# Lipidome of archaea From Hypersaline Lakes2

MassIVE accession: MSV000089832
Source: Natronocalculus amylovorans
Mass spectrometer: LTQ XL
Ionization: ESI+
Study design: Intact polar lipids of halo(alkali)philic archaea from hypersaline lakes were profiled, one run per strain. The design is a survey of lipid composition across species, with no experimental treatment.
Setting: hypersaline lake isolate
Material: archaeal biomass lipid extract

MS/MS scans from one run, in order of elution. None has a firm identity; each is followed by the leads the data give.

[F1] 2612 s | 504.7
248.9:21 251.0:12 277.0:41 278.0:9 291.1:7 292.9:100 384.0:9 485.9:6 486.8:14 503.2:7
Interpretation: Reads as inorganic or metal-containing ion. Estimated probability 0.65.

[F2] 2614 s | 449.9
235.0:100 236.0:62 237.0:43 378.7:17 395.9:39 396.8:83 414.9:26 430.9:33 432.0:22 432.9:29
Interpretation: Reads as inorganic or metal-containing ion. Estimated probability 0.65.

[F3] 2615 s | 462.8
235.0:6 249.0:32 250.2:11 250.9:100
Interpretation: Reads as inorganic or metal-containing ion. Estimated probability 0.65.
